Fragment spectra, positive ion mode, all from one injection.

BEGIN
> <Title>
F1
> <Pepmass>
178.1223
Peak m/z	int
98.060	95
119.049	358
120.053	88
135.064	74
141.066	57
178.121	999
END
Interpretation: Ion C11H16NO+, likely [M+H]+ of C11H15NO; structure open. Confidence 0.90. Elutes at 10.6 min.
Assigned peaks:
  178.121 C11H16NO+ (precursor)
  119.049 C8H7O+ (loss of C3H9N)
  98.060 C5H8NO+ (loss of C6H8)

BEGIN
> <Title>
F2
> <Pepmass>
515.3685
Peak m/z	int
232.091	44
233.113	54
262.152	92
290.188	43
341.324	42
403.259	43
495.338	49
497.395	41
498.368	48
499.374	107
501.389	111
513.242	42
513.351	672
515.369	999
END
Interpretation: Best ion formula, uncertain: C30H52NaO5+. This scan alone may not settle the call. Elutes at 10.7 min.

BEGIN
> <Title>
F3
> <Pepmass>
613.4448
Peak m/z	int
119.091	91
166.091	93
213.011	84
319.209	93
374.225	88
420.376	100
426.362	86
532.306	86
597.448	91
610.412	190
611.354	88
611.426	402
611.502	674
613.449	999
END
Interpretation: Best ion formula, uncertain: C38H61O6+. This scan alone may not settle the call. Elutes at 10.7 min.

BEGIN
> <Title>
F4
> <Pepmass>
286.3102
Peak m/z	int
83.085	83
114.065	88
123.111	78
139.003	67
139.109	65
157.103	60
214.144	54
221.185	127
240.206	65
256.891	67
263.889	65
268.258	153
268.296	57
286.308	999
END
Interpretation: Best ion formula, uncertain: C18H40NO+. This scan alone may not settle the call. Elutes at 10.7 min.

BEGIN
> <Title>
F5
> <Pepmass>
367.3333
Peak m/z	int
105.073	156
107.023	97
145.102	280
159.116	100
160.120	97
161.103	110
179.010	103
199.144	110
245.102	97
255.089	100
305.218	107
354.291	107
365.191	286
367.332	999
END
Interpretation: Best ion formula, uncertain: C27H43+. This scan alone may not settle the call. Elutes at 10.7 min.

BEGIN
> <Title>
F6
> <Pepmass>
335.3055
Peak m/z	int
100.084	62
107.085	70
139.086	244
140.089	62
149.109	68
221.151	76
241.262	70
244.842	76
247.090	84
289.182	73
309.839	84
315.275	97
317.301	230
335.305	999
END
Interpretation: Best ion formula, uncertain: C21H39N2O+. This scan alone may not settle the call. Elutes at 10.8 min.

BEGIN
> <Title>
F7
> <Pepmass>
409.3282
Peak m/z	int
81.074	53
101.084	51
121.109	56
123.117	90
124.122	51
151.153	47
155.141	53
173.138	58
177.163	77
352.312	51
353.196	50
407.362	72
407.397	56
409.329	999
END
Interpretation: Best ion formula, uncertain: C25H45O4+. This scan alone may not settle the call. Elutes at 10.8 min.

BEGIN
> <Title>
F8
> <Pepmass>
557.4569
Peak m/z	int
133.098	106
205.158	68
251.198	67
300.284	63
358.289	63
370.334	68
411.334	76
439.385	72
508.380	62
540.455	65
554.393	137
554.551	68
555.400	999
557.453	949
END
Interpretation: Best ion formula, uncertain: C36H61O4+. This scan alone may not settle the call. Elutes at 10.8 min.

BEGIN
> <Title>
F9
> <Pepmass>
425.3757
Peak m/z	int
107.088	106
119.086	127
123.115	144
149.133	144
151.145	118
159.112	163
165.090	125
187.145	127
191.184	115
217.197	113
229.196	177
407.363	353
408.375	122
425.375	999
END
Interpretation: Composition C30H49O+; not identified further. Elutes at 10.9 min.

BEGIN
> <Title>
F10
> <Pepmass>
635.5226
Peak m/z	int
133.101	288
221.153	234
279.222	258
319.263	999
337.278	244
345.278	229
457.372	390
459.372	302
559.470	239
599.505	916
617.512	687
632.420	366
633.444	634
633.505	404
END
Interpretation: Best ion formula, uncertain: C39H71O6+. Elutes at 10.9 min.

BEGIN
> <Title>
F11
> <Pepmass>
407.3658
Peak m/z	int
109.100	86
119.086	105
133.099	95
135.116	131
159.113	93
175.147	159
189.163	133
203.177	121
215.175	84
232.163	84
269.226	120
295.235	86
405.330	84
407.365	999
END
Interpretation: Best ion formula, uncertain: C30H47+. Elutes at 10.9 min.

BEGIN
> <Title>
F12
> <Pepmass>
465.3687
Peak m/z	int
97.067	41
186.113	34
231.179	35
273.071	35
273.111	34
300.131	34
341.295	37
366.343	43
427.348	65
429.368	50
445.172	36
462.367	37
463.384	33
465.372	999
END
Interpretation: Composition C30H50NaO2+; not identified further. Another ion of the same compound would help confirm this. Elutes at 10.9 min.

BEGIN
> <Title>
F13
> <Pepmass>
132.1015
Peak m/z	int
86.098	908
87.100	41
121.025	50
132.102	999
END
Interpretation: Likely Leucine, CC(C)CC(N)C(=O)O or a close isomer (C6H13NO2, [M+H]+). Confidence 0.71. Elutes at 10.9 min.
Possible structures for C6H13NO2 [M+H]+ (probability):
  Leucine, CC(C)CC(N)C(=O)O: 71%
  Isoleucine, CCC(C)C(N)C(=O)O: 5%
  something else: 24%
Assigned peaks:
  132.102 C6H14NO2+ (precursor)
  86.098 C5H12N+ (loss of CH2O2)

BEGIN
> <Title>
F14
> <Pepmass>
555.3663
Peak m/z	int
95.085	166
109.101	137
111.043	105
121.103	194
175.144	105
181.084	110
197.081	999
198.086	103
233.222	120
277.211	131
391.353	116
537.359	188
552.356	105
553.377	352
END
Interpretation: Best ion formula, uncertain: C34H51O6+. Confidence 0.59. Elutes at 10.9 min.
Assigned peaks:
  537.359 C34H49O5+ (loss of H2O)
  391.353 C26H47O2+ (loss of C8H4O4)
  197.081 C10H13O4+
  181.084 C10H13O3+
  111.043 C6H7O2+
  109.101 C8H13+
  95.085 C7H11+

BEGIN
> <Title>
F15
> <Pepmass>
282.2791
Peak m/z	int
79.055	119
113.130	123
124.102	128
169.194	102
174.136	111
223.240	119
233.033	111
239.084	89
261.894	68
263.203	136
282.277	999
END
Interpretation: Best ion formula, uncertain: C18H36NO+. This scan alone may not settle the call. Elutes at 11.0 min.

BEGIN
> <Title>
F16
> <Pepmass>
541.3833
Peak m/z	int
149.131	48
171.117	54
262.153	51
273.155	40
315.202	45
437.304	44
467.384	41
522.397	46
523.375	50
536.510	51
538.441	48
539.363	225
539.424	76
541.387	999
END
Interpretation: Neutral losses: H2O to 523.375, C2H2O3 to 467.384. Elutes at 11.0 min.

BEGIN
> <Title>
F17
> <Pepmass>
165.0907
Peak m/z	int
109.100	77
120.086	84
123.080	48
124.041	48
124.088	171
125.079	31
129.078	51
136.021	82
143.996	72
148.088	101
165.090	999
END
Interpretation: Best ion formula, uncertain: C10H13O2+. Confidence 0.77. Elutes at 11.0 min.
Possible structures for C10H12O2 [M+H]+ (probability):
  4,5-di(ethylidene)-2-methylcyclopentane-1,3-dione, CC=C1C(=O)C(C)C(=O)C1=CC: 14%
  tricyclo[5.2.1.02,6]decane-8,10-dione, O=C1CC2C(=O)C1C1CCCC21: 5%
  (5-ethenylcyclohexa-1,3-dien-1-yl) acetate, C=CC1C=CC=C(OC(C)=O)C1: 4%
  something else: 77%
Assigned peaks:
  165.090 C10H13O2+ (precursor)
  123.080 C8H11O+ (loss of C2H2O)
  109.100 C8H13+ (loss of C2O2)

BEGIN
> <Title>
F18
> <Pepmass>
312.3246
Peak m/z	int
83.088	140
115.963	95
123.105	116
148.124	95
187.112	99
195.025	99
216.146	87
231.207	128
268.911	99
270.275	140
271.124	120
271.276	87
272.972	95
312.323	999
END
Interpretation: Best ion formula, uncertain: C20H42NO+. This scan alone may not settle the call. Elutes at 11.0 min.

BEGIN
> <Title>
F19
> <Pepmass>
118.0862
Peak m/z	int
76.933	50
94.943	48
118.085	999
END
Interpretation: Best ion formula, uncertain: C5H12NO2+. Elutes at 11.1 min.

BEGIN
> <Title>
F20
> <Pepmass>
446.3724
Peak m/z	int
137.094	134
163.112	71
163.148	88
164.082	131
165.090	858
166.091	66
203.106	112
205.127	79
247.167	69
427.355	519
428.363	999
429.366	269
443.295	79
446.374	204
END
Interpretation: Best ion formula, uncertain: C29H49O3+. What was isolated is the M+1 isotope of that ion. Confidence 0.77. Elutes at 11.1 min.

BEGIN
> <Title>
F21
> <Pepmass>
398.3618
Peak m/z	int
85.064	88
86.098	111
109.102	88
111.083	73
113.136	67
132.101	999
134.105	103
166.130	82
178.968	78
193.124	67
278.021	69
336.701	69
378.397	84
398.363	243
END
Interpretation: [M+H]+ of C24H47NO3; a weak lead is 4-methyl-2-(octadecanoylamino)pentanoic acid, CCCCCCCCCCCCCCCCCC(=O)NC(CC(C)C)C(=O)O or something close to it. Likely class: Carboxylic acids and derivatives. Confidence 0.58. Elutes at 11.1 min.
Possible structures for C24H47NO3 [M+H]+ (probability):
  4-methyl-2-(octadecanoylamino)pentanoic acid, CCCCCCCCCCCCCCCCCC(=O)NC(CC(C)C)C(=O)O: 22%
  2-(octadecanoylamino)hexanoic acid, CCCCCCCCCCCCCCCCCC(=O)NC(CCCC)C(=O)O: 5%
  something else: 73%
Assigned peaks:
  398.363 C24H48NO3+ (precursor)
  193.124 C12H17O2+
  132.101 C6H14NO2+
  109.102 C8H13+
  86.098 C5H12N+
  85.064 C5H9O+

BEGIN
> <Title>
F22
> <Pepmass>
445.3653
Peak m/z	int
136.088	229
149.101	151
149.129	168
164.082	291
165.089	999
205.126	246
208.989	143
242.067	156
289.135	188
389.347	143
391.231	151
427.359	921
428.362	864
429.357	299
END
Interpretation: Formula candidates: C29H49O3+ (score 0.88, explains 47%). Assuming C29H49O3+: fragments: 427.359 C29H47O2+, 165.089 C10H13O2+. Elutes at 11.1 min.

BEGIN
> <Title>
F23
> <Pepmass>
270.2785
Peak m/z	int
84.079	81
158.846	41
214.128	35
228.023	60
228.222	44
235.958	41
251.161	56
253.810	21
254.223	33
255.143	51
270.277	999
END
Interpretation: Best ion formula, uncertain: C17H36NO+. Elutes at 11.1 min.

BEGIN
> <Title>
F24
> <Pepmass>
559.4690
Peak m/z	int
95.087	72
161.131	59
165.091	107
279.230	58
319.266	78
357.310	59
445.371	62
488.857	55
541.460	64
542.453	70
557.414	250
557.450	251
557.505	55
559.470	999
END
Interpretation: Best ion formula, uncertain: C36H63O4+. This scan alone may not settle the call. Elutes at 11.2 min.

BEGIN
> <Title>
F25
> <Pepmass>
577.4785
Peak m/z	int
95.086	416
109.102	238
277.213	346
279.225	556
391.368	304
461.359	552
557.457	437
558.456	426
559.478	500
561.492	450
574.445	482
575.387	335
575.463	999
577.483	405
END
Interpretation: Best ion formula, uncertain: C36H65O5+. This scan alone may not settle the call. Elutes at 11.2 min.

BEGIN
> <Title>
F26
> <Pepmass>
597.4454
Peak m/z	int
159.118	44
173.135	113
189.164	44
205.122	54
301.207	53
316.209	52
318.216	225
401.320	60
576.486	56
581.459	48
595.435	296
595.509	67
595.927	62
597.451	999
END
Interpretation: Best ion formula, uncertain: C36H62NaO5+. Another ion of the same compound would help confirm this. Elutes at 11.2 min.

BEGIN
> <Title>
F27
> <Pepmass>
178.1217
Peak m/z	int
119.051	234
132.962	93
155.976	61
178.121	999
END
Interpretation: Composition C11H16NO+; not identified further. This scan alone may not settle the call. Elutes at 11.2 min.

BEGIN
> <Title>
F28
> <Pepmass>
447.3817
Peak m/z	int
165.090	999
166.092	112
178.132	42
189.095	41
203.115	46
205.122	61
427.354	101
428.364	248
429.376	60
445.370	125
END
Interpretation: [M+H]+ of C29H50O3; a weak lead is Cc1c(C)c2c(c(C)c1O)CCC(C)(CCCC(C)CC(O)CC(C)CCCC(C)C)O2 or something close to it. Confidence 0.52. Elutes at 11.2 min.
Possible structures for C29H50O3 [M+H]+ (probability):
  13-hydroxy-alpha-tocopherol, Cc1c(C)c2c(c(C)c1O)CCC(C)(CCCC(C)CCCC(C)CCCC(C)CO)O2: 30%
  Cc1c(C)c2c(c(C)c1O)CCC(C)(CCCC(C)CC(O)CC(C)CCCC(C)C)O2: 11%
  Cc1c(C)c2c(c(C)c1O)CCC(C)(CCCC(C)CCCC(C)CCCC(C)(C)O)O2: 6%
  Tocopherylquinone, CC1=C(C)C(=O)C(CCC(C)(O)CCCC(C)CCCC(C)CCCC(C)C)=C(C)C1=O: 3%
  something else: 50%
Assigned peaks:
  429.376 C29H49O2+ (loss of H2O)
  205.122 C13H17O2+
  165.090 C10H13O2+

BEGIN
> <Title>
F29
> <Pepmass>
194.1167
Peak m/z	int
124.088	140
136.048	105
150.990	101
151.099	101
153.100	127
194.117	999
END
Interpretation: Composition C11H16NO2+; not identified further. This scan alone may not settle the call. Elutes at 11.3 min.

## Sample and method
Species: Mus musculus
Acquired on: maXis
Preparation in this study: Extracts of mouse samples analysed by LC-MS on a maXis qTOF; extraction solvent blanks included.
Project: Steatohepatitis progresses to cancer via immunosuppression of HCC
Tags: HCC, NAFLD, NASH
